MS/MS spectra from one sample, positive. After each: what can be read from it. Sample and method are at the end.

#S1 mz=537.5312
282.280 = 100 "C18H36NO+" / 299.305 = 55 "C18H39N2O+" / 537.536 = 30 "precursor" / 281.293 = 21 "C18H37N2+" / 283.283 = 19 / 300.311 = 11 / 95.085 = 2 / 284.279 = 2 / 281.330 = 2 / 254.253 = 2
Interpretation: [M+H]+ of C34H68N2O2; a weak lead is N-[2-(hexadecanoylamino)ethyl]hexadecanamide, CCCCCCCCCCCCCCCC(=O)NCCNC(=O)CCCCCCCCCCCCCCC or something close to it. Likely class: Fatty Acyls. (p = 0.67). tR 7.4 min.
Chance of each structure for C34H68N2O2 [M+H]+: N-[2-(hexadecanoylamino)ethyl]hexadecanamide, CCCCCCCCCCCCCCCC(=O)NCCNC(=O)CCCCCCCCCCCCCCC, p=0.67; none of these, p=0.33

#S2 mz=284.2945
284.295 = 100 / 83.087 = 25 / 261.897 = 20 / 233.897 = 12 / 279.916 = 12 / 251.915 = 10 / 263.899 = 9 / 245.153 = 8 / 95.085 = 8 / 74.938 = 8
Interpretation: Ion formula probably C18H38NO+. tR 7.7 min.

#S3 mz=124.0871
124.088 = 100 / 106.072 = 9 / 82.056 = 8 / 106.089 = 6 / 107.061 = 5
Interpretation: C6H10N3+; most likely C6H9N3 as [M+H]+. No structure assigned. tR 7.0 min.

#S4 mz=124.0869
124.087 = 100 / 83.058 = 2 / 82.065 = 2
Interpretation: Ion formula C6H10N3+; adduct and structure open. This scan alone may not settle the call. tR 8.3 min.

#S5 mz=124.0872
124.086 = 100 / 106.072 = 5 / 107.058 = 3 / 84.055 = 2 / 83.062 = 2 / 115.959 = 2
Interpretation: Ion formula probably C6H10N3+. tR 8.1 min.

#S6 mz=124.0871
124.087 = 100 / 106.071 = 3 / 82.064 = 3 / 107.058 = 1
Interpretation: Ion formula C6H10N3+; adduct and structure open. This scan alone may not settle the call. tR 8.1 min.

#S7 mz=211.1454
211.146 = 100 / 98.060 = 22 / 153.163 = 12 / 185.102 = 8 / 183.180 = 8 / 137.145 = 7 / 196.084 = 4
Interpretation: Ion formula C11H19N2O2+; adduct and structure open. This scan alone may not settle the call. tR 7.0 min.

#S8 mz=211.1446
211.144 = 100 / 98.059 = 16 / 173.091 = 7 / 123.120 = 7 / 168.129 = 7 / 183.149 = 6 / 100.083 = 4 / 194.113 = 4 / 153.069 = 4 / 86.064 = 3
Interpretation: [M+H]+ of C11H18N2O2; a weak lead is Cyclo(proline-leucine), CC(C)CC1NC(=O)C2CCCN2C1=O or something close to it. tR 8.1 min.

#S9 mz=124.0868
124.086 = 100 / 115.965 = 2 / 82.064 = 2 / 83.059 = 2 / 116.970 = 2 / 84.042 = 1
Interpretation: Ion formula C6H10N3+; adduct and structure open. tR 8.2 min.

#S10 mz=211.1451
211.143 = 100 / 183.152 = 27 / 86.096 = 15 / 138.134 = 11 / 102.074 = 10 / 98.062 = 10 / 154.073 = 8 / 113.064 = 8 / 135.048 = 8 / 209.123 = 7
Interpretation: Ion formula C11H19N2O2+; adduct and structure open. This scan alone may not settle the call. tR 8.6 min.

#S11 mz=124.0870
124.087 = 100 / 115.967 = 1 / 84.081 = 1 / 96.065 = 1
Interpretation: C6H10N3+; most likely C6H9N3 as [M+H]+. No structure assigned. tR 8.2 min.

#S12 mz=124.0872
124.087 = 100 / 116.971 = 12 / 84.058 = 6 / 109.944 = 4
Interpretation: Ion formula C6H10N3+; adduct and structure open. This scan alone may not settle the call. tR 7.8 min.

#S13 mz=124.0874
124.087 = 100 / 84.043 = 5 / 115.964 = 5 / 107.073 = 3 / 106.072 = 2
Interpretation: Ion formula probably C6H10N3+. tR 8.1 min.

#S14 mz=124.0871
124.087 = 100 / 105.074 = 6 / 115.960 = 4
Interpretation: Ion formula C6H10N3+; adduct and structure open. This scan alone may not settle the call. tR 7.6 min.

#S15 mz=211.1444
211.145 = 100 "precursor" / 86.095 = 25 "C5H12N+" / 153.162 = 8 / 167.061 = 7 / 98.059 = 7 "C5H8NO+" / 125.075 = 7 / 85.091 = 6 / 153.123 = 6 / 154.073 = 6 "C7H10N2O2+•" / 185.144 = 5
Interpretation: C11H19N2O2+; most likely C11H18N2O2 as [M+H]+. No structure assigned. Likely class: Carboxylic acids and derivatives. (p = 0.86). tR 8.1 min.
Chance of each structure for C11H18N2O2 [M+H]+: Cyclo(proline-leucine), CC(C)CC1NC(=O)C2CCCN2C1=O, p=0.22; CCCCC1NC(=O)C2CCCN2C1=O, p=0.04; none of these, p=0.74

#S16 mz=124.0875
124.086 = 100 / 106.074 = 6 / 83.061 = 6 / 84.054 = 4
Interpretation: Ion formula probably C6H10N3+. tR 6.9 min.

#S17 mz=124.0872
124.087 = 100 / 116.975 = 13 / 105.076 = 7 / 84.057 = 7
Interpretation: Ion formula C6H10N3+; adduct and structure open. This scan alone may not settle the call. tR 7.1 min.

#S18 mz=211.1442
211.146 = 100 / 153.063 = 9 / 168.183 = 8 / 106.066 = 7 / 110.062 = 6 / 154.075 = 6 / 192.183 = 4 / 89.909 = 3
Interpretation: C11H19N2O2+; most likely C11H18N2O2 as [M+H]+. No structure assigned. tR 7.0 min.

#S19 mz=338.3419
338.342 = 100 "precursor" / 321.318 = 29 / 97.101 = 22 "C7H13+" / 303.306 = 20 "C22H39+" / 111.119 = 13 / 149.134 = 12 / 212.202 = 11 "C13H26NO+" / 95.086 = 9 "C7H11+" / 83.087 = 9 "C6H11+" / 121.102 = 9 "C9H13+"
Interpretation: Ion formula C22H44NO+; adduct and structure open. Likely class: Fatty Acyls. (p = 1.00). tR 7.8 min.

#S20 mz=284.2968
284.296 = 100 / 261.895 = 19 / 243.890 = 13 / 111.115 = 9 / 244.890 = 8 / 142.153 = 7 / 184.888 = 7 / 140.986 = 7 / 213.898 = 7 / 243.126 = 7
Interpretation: Ion formula probably C18H38NO+. This scan alone may not settle the call. tR 7.7 min.

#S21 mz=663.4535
439.205 = 100 "C26H32O4P+" / 607.397 = 94 / 663.453 = 82 "precursor" / 495.267 = 49 "C30H40O4P+" / 608.396 = 40 "C38H57O4P+•" / 383.141 = 31 "C22H24O4P+" / 551.328 = 27 "C34H48O4P+" / 440.206 = 27 / 327.078 = 27 / 552.331 = 17
Interpretation: [M+H]+ of C42H63O4P, probably Tris(2,4-di-tert-butylphenyl)phosphate, CC(C)(C)c1ccc(OP(=O)(Oc2ccc(C(C)(C)C)cc2C(C)(C)C)Oc2ccc(C(C)(C)C)cc2C(C)(C)C)c(C(C)(C)C)c1. Likely class: Organic phosphoric acids and derivatives. (p = 0.79). tR 8.7 min.
Chance of each structure for C42H63O4P [M+H]+: Tris(2,4-di-tert-butylphenyl)phosphate, CC(C)(C)c1ccc(OP(=O)(Oc2ccc(C(C)(C)C)cc2C(C)(C)C)Oc2ccc(C(C)(C)C)cc2C(C)(C)C)c(C(C)(C)C)c1, p=0.79; none of these, p=0.21

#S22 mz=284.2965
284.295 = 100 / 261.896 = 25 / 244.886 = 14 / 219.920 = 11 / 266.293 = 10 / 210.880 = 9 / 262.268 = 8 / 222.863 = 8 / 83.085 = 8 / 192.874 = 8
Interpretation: Ion formula C18H38NO+; adduct and structure open. This scan alone may not settle the call. tR 7.8 min.

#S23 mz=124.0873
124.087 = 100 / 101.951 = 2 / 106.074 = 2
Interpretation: Ion formula probably C6H10N3+. This scan alone may not settle the call. tR 8.1 min.

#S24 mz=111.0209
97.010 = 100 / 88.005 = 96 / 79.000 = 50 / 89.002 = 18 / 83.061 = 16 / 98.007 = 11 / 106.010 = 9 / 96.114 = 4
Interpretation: Ion formula probably C2H8O3P+. This scan alone may not settle the call. Some main peaks are unassigned, so the spectrum may be mixed. tR 8.9 min.

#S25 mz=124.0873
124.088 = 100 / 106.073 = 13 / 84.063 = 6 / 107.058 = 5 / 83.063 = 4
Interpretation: Ion formula C6H10N3+; adduct and structure open. tR 6.9 min.

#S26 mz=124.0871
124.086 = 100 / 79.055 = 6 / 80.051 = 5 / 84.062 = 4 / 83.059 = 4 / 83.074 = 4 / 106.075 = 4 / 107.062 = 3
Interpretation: Ion formula C6H10N3+; adduct and structure open. tR 7.8 min.

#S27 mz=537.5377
282.281 = 100 "C18H36NO+" / 299.306 = 33 "C18H39N2O+" / 537.535 = 24 "precursor" / 281.299 = 22 / 283.283 = 16 / 300.309 = 12 / 284.287 = 4 / 254.251 = 3 / 310.314 = 2 / 137.061 = 2
Interpretation: [M+H]+ of C34H68N2O2; a weak lead is N-[2-(hexadecanoylamino)ethyl]hexadecanamide, CCCCCCCCCCCCCCCC(=O)NCCNC(=O)CCCCCCCCCCCCCCC or something close to it. Likely class: Fatty Acyls. This scan alone may not settle the call. (p = 0.63). tR 7.4 min.
Chance of each structure for C34H68N2O2 [M+H]+: N-[2-(hexadecanoylamino)ethyl]hexadecanamide, CCCCCCCCCCCCCCCC(=O)NCCNC(=O)CCCCCCCCCCCCCCC, p=0.63; none of these, p=0.37

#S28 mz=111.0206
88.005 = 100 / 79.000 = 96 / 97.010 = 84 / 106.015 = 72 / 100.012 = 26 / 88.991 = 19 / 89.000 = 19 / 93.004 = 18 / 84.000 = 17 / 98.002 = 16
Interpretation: Ion formula probably C2H8O3P+. This scan alone may not settle the call. Some main peaks are unassigned, so the spectrum may be mixed. tR 8.7 min.

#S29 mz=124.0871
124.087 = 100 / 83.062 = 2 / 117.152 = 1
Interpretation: Ion formula C6H10N3+; adduct and structure open. This scan alone may not settle the call. tR 8.7 min.

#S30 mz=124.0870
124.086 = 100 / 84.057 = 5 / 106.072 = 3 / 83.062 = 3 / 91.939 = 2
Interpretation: Ion formula C6H10N3+; adduct and structure open. tR 7.6 min.

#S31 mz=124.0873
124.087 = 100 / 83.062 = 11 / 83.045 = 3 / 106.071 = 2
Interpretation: Ion formula probably C6H10N3+. This scan alone may not settle the call. tR 8.0 min.

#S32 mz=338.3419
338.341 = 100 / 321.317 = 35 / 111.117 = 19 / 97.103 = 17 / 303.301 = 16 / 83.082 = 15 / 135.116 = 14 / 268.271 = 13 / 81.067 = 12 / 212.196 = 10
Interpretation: Likely the lipid FA 22:1 amide (C22H43NO, [M+H]+). tR 7.7 min.

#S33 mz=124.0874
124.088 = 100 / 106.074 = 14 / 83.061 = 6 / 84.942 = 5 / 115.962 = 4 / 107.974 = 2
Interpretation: Ion formula probably C6H10N3+. This scan alone may not settle the call. tR 7.0 min.

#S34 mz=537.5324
282.278 = 100 "C18H36NO+" / 299.307 = 34 "C18H39N2O+" / 281.294 = 28 "C18H37N2+" / 537.534 = 20 "precursor" / 283.283 = 14 / 300.313 = 12 / 284.281 = 5 / 97.105 = 3 / 487.758 = 3 / 217.875 = 2
Interpretation: [M+H]+ of C34H68N2O2; a weak lead is N-[2-(hexadecanoylamino)ethyl]hexadecanamide, CCCCCCCCCCCCCCCC(=O)NCCNC(=O)CCCCCCCCCCCCCCC or something close to it. Likely class: Fatty Acyls. (p = 0.66). tR 7.4 min.
Chance of each structure for C34H68N2O2 [M+H]+: N-[2-(hexadecanoylamino)ethyl]hexadecanamide, CCCCCCCCCCCCCCCC(=O)NCCNC(=O)CCCCCCCCCCCCCCC, p=0.66; none of these, p=0.34

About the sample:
Species named by the depositors: Homo sapiens
Instrument: maXis
Study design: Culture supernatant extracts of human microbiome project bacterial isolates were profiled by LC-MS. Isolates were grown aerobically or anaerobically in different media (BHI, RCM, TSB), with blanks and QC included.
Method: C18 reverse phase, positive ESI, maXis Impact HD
Material: culture supernatant
Medium: reinforced clostridial medium
Setting: anaerobic
Strain: Fusobacterium periodonticum 1 A 54/D10
Extract: SPE, 100% methanol elution
Study: HMP cultures full set
